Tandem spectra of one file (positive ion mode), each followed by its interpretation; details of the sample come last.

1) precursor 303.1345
dominant	257.129 [C15H17N2O2+], 262.163, 285.124 [C16H17N2O3+]
major	120.081 [C8H10N+], 121.085, 189.147, 234.168, 243.113 [C14H15N2O2+], 303.133 [C16H19N2O4+ precursor]
minor	86.097 [C5H12N+], 87.100, 180.102 [C10H14NO2+], 188.144 [C13H18N+], 190.048, 215.082 [C12H11N2O2+], 217.142, 229.134 [C14H17N2O+], 261.160
Call: Likely formula C16H18N2O4 ([M+H]+, ion C16H19N2O4+). A better scan would help confirm this. Retention time: 5.1 min.

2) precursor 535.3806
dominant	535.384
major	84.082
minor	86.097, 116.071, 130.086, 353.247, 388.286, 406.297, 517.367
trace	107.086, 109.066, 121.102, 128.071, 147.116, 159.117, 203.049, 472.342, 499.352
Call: Small ions: 159.117 C12H15+, 130.086 C6H12NO2+, 128.071 C6H10NO2+, 121.102 C9H13+, 116.071 C5H10NO2+, 109.066 C7H9O+, 107.086 C8H11+, 86.097 C5H12N+, 84.082 C5H10N+. Often a marker: 86.097 (leucine or isoleucine immonium), 84.082 (lysine or pipecolate immonium); isomers are possible. Retention time: 5.3 min.

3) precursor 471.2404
dominant	355.263
major	147.117 [C11H15+], 159.117 [C12H15+], 337.253
minor	93.070 [C7H9+], 95.086 [C7H11+], 105.070 [C8H9+], 107.086 [C8H11+], 119.086 [C9H11+], 121.102 [C9H13+], 133.101 [C10H13+], 145.101 [C11H13+], 161.133 [C12H17+], 173.133 [C13H17+], 199.148 [C15H19+], 213.164 [C16H21+], 319.242, 373.274 [C24H37O3+]
Call: Best ion formula, uncertain: C24H39O7S+. Retention time: 6.1 min.

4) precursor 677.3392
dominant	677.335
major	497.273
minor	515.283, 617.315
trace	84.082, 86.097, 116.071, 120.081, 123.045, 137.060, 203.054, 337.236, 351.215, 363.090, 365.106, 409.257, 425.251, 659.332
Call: Small ions: 123.045 C7H7O2+, 120.081 C8H10N+, 116.071 C5H10NO2+, 86.097 C5H12N+. Formula candidates: C33H49N4O11+ 0.13. Retention time: 5.8 min.

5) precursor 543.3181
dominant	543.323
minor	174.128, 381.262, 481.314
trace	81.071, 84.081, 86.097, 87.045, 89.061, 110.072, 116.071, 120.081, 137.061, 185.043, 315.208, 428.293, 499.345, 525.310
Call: Mass differences fit H2O to 525.310. Small ions: 174.128 C12H16N+, 137.061 C8H9O2+, 120.081 C8H10N+, 116.071 C5H10NO2+, 89.061 C4H9O2+, 87.045 C4H7O2+, 86.097 C5H12N+, 84.081 C5H10N+, 81.071 C6H9+. Often a marker: 86.097 (leucine or isoleucine immonium), 84.081 (lysine or pipecolate immonium); isomers are possible. Formula candidates: C29H43N4O6+ 0.27. Retention time: 5.2 min.

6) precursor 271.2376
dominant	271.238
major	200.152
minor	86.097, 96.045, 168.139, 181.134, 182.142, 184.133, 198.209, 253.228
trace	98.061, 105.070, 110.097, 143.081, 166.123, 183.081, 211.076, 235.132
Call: Mass differences fit H2O to 253.228. Formula candidates: C15H31N2O2+ 0.88. The first would be C15H30N2O2 as [M+H]+. Assuming C15H31N2O2+: fragments: 253.228 C15H29N2O+, 184.133 C10H18NO2+, 168.139 C10H18NO+, 143.081 C6H11N2O2+, 110.097 C7H12N+, 105.070 C8H9+, 98.061 C5H8NO+, 96.045 C5H6NO+, 86.097 C5H12N+. Retention time: 4.9 min.

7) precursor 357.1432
dominant	325.116 [C16H18N2NaO4+]
major	281.126 [C15H18N2NaO2+], 357.142 [C17H22N2NaO5+ precursor]
minor	81.071 [C6H9+], 93.070 [C7H9+], 95.050 [C6H7O+], 95.086 [C7H11+], 105.070 [C8H9+], 107.086 [C8H11+], 109.065 [C7H9O+], 109.102 [C8H13+], 123.081 [C8H11O+], 139.039 [C7H7O3+], 141.055 [C7H9O3+], 198.092 [C13H12NO+], 199.043, 214.087 [C13H12NO2+], 226.086 [C14H12NO2+]
Call: Likely formula C17H22N2O5 ([M+Na]+, ion C17H22N2NaO5+). This ion alone may not settle the call. Retention time: 5.1 min.

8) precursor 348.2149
dominant	348.216 [C18H31NNaO4+ precursor]
minor	109.102 [C8H13+], 155.107 [C9H15O2+], 173.118 [C9H17O3+]
trace	81.071 [C6H9+], 93.071 [C7H9+], 95.086 [C7H11+], 105.070 [C8H9+], 122.097 [C8H12N+], 125.097 [C8H13O+], 154.084 [C6H13NNaO2+], 181.122 [C11H17O2+], 189.113 [C9H17O4+], 195.138 [C12H19O2+], 235.131 [C12H20NaO3+], 277.217 [C18H29O2+], 295.228 [C18H31O3+], 330.208
Call: Best ion formula, uncertain: C18H31NNaO4+. Retention time: 6.6 min.

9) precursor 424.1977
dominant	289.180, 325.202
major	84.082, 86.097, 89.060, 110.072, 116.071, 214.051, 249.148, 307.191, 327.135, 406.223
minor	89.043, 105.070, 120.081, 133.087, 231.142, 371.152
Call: Small ions: 133.087 C6H13O3+, 120.081 C8H10N+, 116.071 C5H10NO2+, 105.070 C8H9+, 89.060 C4H9O2+, 86.097 C5H12N+, 84.082 C5H10N+. Often a marker: 133.087 (polyethylene glycol unit), 120.081 (phenylalanine immonium), 89.060 (polyethylene glycol unit); isomers are possible. Retention time: 4.7 min.

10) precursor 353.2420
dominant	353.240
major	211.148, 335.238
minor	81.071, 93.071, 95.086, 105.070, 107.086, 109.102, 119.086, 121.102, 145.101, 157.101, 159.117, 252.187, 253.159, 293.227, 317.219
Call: Small ions: 159.117 C12H15+, 145.101 C11H13+, 121.102 C9H13+, 119.086 C9H11+, 109.102 C8H13+, 107.086 C8H11+, 105.070 C8H9+, 95.086 C7H11+, 93.071 C7H9+, 81.071 C6H9+. Retention time: 5.5 min.

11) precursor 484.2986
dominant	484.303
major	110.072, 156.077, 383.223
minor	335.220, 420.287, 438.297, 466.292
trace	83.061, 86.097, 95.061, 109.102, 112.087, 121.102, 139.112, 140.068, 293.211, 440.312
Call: Small ions: 156.077 C6H10N3O2+, 139.112 C9H15O+, 121.102 C9H13+, 109.102 C8H13+, 95.061 C5H7N2+, 86.097 C5H12N+, 83.061 C4H7N2+. Retention time: 5.1 min.

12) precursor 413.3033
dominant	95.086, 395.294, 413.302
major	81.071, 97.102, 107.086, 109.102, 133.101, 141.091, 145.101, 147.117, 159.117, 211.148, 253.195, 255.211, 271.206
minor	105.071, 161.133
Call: Mass differences fit H2O to 395.294. Small ions: 161.133 C12H17+, 159.117 C12H15+, 147.117 C11H15+, 145.101 C11H13+, 141.091 C8H13O2+, 133.101 C10H13+, 109.102 C8H13+, 107.086 C8H11+, 105.071 C8H9+, 97.102 C7H13+, 95.086 C7H11+, 81.071 C6H9+. Retention time: 6.0 min.

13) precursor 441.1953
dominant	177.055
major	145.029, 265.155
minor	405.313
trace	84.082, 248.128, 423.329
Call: Formula candidates: C23H29N4O3S+ 0.27. Retention time: 5.3 min.

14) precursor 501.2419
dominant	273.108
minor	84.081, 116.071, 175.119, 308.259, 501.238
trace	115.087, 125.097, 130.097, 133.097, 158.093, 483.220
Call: Small ions: 116.071 C5H10NO2+, 84.081 C5H10N+. Retention time: 5.8 min.

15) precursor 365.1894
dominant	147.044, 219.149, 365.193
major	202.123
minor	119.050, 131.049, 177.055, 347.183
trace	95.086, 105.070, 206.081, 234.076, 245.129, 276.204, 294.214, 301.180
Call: Small ions: 105.070 C8H9+, 95.086 C7H11+. Formula candidates: C19H29N2O3S+ 0.45. Retention time: 6.2 min.

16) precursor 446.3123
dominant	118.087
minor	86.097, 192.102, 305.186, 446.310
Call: Formula candidates: C23H44NO7+ 0.71. The first would be C23H43NO7 as [M+H]+. Assuming C23H44NO7+: fragment formulas: 192.102 C11H14NO2+, 118.087 C5H12NO2+, 86.097 C5H12N+. Retention time: 5.2 min.

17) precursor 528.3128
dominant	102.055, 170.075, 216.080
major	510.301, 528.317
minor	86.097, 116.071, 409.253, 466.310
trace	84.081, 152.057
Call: Mass differences fit H2O to 510.301. Small ions: 116.071 C5H10NO2+, 102.055 C4H8NO2+, 86.097 C5H12N+. Formula candidates: C26H46N3O6S+ 0.10. Retention time: 5.3 min.

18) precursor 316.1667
dominant	298.155 [C17H20N3O2+]
major	157.076 [C10H9N2+], 171.113 [C8H15N2O2+], 175.087 [C10H11N2O+], 270.160 [C16H20N3O+], 298.237, 316.167 [C17H22N3O3+ precursor]
minor	86.097 [C5H12N+], 130.065 [C9H8N+], 144.138, 146.060 [C9H8NO+], 155.118 [C8H15N2O+], 158.060 [C10H8NO+], 183.113 [C9H15N2O2+], 191.107 [C12H15O2+], 227.128 [C10H17N3O3+•], 243.149 [C15H19N2O+], 280.155
Call: Tentatively CC(C)CC1NC(=O)C2CC3(O)c4ccccc4NC3N2C1=O or a related isomer (C17H21N3O3, [M+H]+). Likely class: Indoles and derivatives. Retention time: 4.7 min.
Ranked candidates for C17H21N3O3 [M+H]+: CC(C)CC1NC(=O)C2CC3(O)c4ccccc4NC3N2C1=O: 56% | CCC(C)C1NC(=O)C2CC3(O)c4ccccc4NC3N2C1=O (in silico): 8% | other: 36%

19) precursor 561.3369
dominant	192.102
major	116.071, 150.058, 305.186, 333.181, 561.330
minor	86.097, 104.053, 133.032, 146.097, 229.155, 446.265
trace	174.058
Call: Small ions: 146.097 C10H12N+, 116.071 C5H10NO2+, 86.097 C5H12N+. Formula candidates: C31H49N2O5S+ 0.19. Retention time: 5.5 min.

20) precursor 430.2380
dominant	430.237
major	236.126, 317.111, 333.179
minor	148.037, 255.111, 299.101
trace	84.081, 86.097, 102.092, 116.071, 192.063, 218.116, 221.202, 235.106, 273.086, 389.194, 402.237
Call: Small ions: 116.071 C5H10NO2+, 86.097 C5H12N+, 84.081 C5H10N+. Retention time: 4.9 min.

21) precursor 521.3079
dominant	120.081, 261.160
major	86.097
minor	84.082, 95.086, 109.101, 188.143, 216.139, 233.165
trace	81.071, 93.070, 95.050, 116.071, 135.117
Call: The ion at 261.160 would be the monomer if this is a proton-bound dimer. Formula candidates: C24H45N2O10+ 0.78. Assuming C24H45N2O10+: assigned ions: 261.160 C15H21N2O2+, 233.165 C14H21N2O+, 216.139 C14H18NO+, 188.143 C13H18N+, 135.117 C10H15+, 120.081 C8H10N+, 116.071 C5H10NO2+, 109.101 C8H13+, 95.086 C7H11+, 95.050 C6H7O+, 93.070 C7H9+, 86.097 C5H12N+, 84.082 C5H10N+, 81.071 C6H9+. Retention time: 5.1 min.

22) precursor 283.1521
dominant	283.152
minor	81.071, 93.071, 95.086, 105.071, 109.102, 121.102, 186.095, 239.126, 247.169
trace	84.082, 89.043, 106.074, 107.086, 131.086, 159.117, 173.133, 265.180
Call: Small ions: 173.133 C13H17+, 159.117 C12H15+, 131.086 C10H11+, 121.102 C9H13+, 109.102 C8H13+, 107.086 C8H11+, 105.071 C8H9+, 95.086 C7H11+, 93.071 C7H9+, 84.082 C5H10N+, 81.071 C6H9+. Often a marker: 84.082 (lysine or pipecolate immonium); isomers are possible. Retention time: 5.7 min.

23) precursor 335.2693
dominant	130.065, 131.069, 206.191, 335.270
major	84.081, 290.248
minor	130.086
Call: Mass differences fit CH3NO to 290.248. Small ions: 130.065 C9H8N+, 84.081 C5H10N+. Often a marker: 130.065 (indole methylene), 84.081 (lysine or pipecolate immonium); isomers are possible. Retention time: 5.3 min.

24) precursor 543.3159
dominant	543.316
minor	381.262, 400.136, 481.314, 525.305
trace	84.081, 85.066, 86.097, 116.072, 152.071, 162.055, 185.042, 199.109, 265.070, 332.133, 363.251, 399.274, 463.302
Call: Mass differences fit H2O to 525.305, C6H10O5 to 381.262. Small ions: 152.071 C8H10NO2+, 116.072 C5H10NO2+, 86.097 C5H12N+, 85.066 C5H9O+, 84.081 C5H10N+. Formula candidates: C27H44N4NaO6+ 0.20. Retention time: 5.7 min.

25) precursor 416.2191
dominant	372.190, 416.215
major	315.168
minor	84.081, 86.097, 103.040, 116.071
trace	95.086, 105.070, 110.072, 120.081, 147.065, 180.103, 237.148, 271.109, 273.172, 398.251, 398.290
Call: Small ions: 120.081 C8H10N+, 116.071 C5H10NO2+, 105.070 C8H9+, 103.040 C4H7O3+, 95.086 C7H11+, 86.097 C5H12N+, 84.081 C5H10N+. Often a marker: 86.097 (leucine or isoleucine immonium); isomers are possible. Retention time: 4.8 min.

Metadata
Source: Mus musculus
Instrument: Q Exactive
Study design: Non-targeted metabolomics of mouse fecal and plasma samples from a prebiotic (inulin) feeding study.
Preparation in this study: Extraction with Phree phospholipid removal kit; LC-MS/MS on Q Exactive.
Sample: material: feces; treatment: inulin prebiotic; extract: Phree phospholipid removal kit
Data set: Plasma and Fecal Samples
Keywords: metabolomics, plasma
Accession: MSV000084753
